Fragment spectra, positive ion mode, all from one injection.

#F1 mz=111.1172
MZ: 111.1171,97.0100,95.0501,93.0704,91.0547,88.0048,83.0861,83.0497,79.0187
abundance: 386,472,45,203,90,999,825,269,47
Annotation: Tentative composition C8H15+. Retention 502 s.

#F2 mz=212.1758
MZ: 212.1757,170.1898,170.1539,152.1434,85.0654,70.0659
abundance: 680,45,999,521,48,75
label: C11H22N3O+ (precursor),-,C10H20NO+ (loss of CH2N2),C10H18N+ (loss of CH4N2O),C5H9O+,C4H8N+
Annotation: Ion C11H22N3O+, likely [M+H]+ of C11H21N3O; structure open. Retention 504 s.

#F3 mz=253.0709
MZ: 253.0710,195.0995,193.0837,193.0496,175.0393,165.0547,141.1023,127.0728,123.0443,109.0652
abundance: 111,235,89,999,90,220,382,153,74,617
label: C12H13O6+ (precursor),-,-,C10H9O4+ (loss of C2H4O2),C10H7O3+ (loss of C2H6O3),C9H9O3+ (loss of C3H4O3),-,-,C7H7O2+,C7H9O+
Annotation: Ion C12H13O6+, likely [M+H]+ of C12H12O6; structure open. Retention 506 s.

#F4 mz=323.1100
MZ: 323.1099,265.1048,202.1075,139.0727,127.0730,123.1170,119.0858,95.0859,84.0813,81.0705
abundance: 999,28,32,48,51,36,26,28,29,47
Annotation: Small ions: 123.1170 C9H15+, 119.0858 C9H11+, 95.0859 C7H11+, 84.0813 C5H10N+, 81.0705 C6H9+. Retention 520 s.

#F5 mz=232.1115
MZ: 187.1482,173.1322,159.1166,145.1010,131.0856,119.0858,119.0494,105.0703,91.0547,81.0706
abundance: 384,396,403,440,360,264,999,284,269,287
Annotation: Small ions: 131.0856 C10H11+, 105.0703 C8H9+, 91.0547 C7H7+, 81.0706 C6H9+. Retention 524 s.

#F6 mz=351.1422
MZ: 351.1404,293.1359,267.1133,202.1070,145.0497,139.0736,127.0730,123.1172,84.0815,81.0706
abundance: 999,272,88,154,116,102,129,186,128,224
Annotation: Small ions: 123.1172 C9H15+, 84.0815 C5H10N+, 81.0706 C6H9+. Retention 529 s.

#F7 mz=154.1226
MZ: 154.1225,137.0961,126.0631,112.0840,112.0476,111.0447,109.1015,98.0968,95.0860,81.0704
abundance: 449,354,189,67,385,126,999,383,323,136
label: C9H16NO+ (precursor),C9H13O+ (loss of NH3),-,-,-,-,C8H13+ (loss of CH3NO),C6H12N+ (loss of C3H4O),C7H11+ (loss of C2H5NO),C6H9+ (loss of C3H7NO)
Annotation: Ion C9H16NO+, likely [M+H]+ of C9H15NO; structure open. Retention 531 s.

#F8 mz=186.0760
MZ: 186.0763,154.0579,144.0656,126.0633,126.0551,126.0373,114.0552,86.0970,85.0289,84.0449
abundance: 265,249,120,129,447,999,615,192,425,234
label: C8H12NO4+ (precursor),-,C6H10NO3+ (loss of C2H2O),-,C6H8NO2+ (loss of C2H4O2),-,C5H8NO2+ (loss of C3H4O2),C5H12N+ (loss of C3O4),C4H5O2+,C4H6NO+
Annotation: Composition C8H12NO4+; not identified further. Retention 532 s.

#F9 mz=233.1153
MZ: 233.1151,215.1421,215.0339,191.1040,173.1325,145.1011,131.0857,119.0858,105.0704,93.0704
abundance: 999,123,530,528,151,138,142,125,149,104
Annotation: Small ions: 173.1325 C13H17+, 145.1011 C11H13+, 119.0858 C9H11+, 105.0704 C8H9+, 93.0704 C7H9+. Retention 533 s.

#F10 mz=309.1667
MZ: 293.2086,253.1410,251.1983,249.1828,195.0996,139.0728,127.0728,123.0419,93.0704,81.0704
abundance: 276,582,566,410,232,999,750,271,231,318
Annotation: Small ions: 93.0704 C7H9+, 81.0704 C6H9+. Retention 537 s.

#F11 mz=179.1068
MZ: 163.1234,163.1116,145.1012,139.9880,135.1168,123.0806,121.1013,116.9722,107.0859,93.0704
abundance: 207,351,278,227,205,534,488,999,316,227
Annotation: Losses from the precursor: CO2 to 135.1168. Small ions: 145.1012 C11H13+, 135.1168 C10H15+, 123.0806 C8H11O+, 121.1013 C9H13+, 107.0859 C8H11+, 93.0704 C7H9+. Retention 538 s.

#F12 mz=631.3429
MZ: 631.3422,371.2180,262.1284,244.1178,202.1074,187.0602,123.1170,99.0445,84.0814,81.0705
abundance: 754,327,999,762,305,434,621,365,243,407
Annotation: Small ions: 123.1170 C9H15+, 99.0445 C5H7O2+, 84.0814 C5H10N+, 81.0705 C6H9+. Tentative formulas, best first: C30H51N2O12+ (score 0.33, explains 98%). Retention 542 s.

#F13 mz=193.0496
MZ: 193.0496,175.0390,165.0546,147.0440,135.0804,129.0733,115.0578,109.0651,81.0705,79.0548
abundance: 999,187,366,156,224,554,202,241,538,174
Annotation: Composition C10H9O4+; not identified further. Retention 548 s.

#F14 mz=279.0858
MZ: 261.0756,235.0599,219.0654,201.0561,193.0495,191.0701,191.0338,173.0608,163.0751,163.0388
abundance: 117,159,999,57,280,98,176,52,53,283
label: C14H13O5+ (loss of H2O),C12H11O5+ (loss of C2H4O),C12H11O4+ (loss of C2H4O2),-,C10H9O4+ (loss of C4H6O2),C11H11O3+ (loss of C3H4O3),C10H7O4+ (loss of C4H8O2),C11H9O2+,C10H11O2+,C9H7O3+
Annotation: [M+H]+ of C14H14O6; a weak lead is Citreoisocoumarin, CC(=O)CC(O)Cc1cc2cc(O)cc(O)c2c(=O)o1 or something close to it. Class: Isocoumarins and derivatives. Retention 551 s.
Possible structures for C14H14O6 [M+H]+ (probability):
- Citreoisocoumarin, CC(=O)CC(O)Cc1cc2cc(O)cc(O)c2c(=O)o1: 0.35
- something else: 0.65

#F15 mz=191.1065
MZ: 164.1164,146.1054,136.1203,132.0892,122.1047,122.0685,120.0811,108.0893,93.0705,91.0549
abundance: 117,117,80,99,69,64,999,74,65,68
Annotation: Small ions: 120.0811 C8H10N+, 93.0705 C7H9+, 91.0549 C7H7+. Retention 559 s.

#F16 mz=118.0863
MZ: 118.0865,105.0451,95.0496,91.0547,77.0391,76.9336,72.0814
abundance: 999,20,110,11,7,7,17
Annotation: Tentative composition C5H12NO2+. Possibly formed in the source. Retention 562 s.

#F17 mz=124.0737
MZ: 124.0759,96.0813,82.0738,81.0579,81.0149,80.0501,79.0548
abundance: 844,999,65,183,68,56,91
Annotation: Small ions: 80.0501 C5H6N+. Retention 564 s.

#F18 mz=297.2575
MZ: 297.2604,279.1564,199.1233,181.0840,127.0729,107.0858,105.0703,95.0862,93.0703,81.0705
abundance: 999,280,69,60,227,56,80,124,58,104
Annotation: Small ions: 107.0858 C8H11+, 105.0703 C8H9+, 95.0862 C7H11+, 93.0703 C7H9+, 81.0705 C6H9+. Retention 565 s.

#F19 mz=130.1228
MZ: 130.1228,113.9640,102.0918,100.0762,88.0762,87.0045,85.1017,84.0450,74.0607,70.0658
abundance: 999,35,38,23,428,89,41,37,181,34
label: C7H16NO+ (precursor),-,C5H12NO+ (loss of C2H4),C5H10NO+ (loss of C2H6),C4H10NO+ (loss of C3H6),-,C6H13+ (loss of CH3NO),-,C3H8NO+ (loss of C4H8),C4H8N+ (loss of C3H8O)
Annotation: [M+H]+ of C7H15NO; best candidate, uncertain: Heptanamide, CCCCCCC(N)=O. Retention 567 s.
Possible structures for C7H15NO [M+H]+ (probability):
- Heptanamide, CCCCCCC(N)=O: 0.61
- something else: 0.39

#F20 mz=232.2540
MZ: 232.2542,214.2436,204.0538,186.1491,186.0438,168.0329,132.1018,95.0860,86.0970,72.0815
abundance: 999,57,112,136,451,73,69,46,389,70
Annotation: Losses from the precursor: H2O to 214.2436. Retention 568 s.

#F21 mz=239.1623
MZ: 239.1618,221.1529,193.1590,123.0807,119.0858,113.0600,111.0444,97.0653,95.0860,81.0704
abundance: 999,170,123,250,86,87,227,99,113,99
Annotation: Losses from the precursor: H2O to 221.1529. Retention 569 s.

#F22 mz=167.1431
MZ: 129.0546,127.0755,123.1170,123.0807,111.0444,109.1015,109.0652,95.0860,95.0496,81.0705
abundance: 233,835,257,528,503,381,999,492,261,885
label: -,-,C9H15+ (loss of C2H4O),C8H11O+ (loss of C3H8),-,C8H13+ (loss of C3H6O),C7H9O+ (loss of C4H10),C7H11+ (loss of C4H8O),C6H7O+ (loss of C5H12),C6H9+ (loss of C5H10O)
Annotation: Ion C11H19O+, likely [M+H]+ of C11H18O; structure open. Retention 579 s.

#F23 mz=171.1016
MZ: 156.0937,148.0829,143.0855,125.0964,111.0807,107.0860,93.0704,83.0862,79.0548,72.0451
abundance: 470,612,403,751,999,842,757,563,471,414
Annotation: Losses from the precursor: CH2O2 to 125.0964, C2H4O2 to 111.0807, CH2O2 + H2O to 107.0860. Small ions: 125.0964 C8H13O+, 111.0807 C7H11O+, 107.0860 C8H11+, 93.0704 C7H9+, 83.0862 C6H11+, 79.0548 C6H7+. Retention 579 s.

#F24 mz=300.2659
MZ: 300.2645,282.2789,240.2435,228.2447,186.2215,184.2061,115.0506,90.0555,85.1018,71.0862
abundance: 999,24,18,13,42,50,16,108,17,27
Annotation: Small ions: 115.0506 C4H7N2O2+, 90.0555 C3H8NO2+, 85.1018 C6H13+, 71.0862 C5H11+. Retention 582 s.

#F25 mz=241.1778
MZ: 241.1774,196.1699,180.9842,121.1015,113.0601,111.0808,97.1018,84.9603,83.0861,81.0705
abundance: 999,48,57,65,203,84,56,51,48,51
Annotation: No confident match or formula. Retention 583 s.

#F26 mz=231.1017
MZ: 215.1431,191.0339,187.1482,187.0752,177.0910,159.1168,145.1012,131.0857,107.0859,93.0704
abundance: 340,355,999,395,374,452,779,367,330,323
label: -,-,-,C12H11O2+ (loss of C2H4O),C11H13O2+ (loss of C3H2O),C12H15+ (loss of C2O3),C11H13+ (loss of C3H2O3),C10H11+,C8H11+,C7H9+
Annotation: Tentative composition C14H15O3+. Retention 584 s.

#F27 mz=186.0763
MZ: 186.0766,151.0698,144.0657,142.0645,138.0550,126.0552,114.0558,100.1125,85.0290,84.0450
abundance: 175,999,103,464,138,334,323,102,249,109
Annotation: Tentative composition C8H12NO4+. Retention 590 s.

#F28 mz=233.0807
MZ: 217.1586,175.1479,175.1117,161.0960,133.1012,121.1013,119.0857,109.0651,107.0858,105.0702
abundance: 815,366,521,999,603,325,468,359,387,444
label: -,-,-,C11H13O+ (loss of C2O3),C10H13+ (loss of C3O4),-,C9H11+,C7H9O+,-,C8H9+
Annotation: Tentative composition C13H13O4+. Retention 592 s.

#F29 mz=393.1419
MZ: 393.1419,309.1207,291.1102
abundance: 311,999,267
label: C20H22N2NaO5+ (precursor),C16H18N2NaO3+ (loss of C4H4O2),C16H16N2NaO2+
Annotation: Ion C20H22N2NaO5+, likely [M+Na]+ of C20H22N2O5; structure open. Class: Isoindoles and derivatives. Retention 593 s.
Possible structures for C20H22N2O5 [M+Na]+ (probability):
- Speradine D, CC(=O)CC(=O)N1C(=O)C2C(Cc3cccc4c3C2(O)C(=O)N4C)C1(C)C: 0.46
- something else: 0.54

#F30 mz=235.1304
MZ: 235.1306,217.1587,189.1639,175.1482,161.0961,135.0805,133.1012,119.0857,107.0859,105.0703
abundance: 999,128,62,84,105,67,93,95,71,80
label: C12H20NaO3+ (precursor),-,-,-,C11H13O+ (loss of CH7NaO2),C9H11O+,C10H13+,C9H11+,C8H11+,C8H9+
Annotation: Composition C12H20NaO3+; not identified further. Another ion of the same compound would help confirm this. Retention 594 s.

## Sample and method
Source given for the study: Streptomyces
Instrument: Q Exactive
Extract: methanol
Title: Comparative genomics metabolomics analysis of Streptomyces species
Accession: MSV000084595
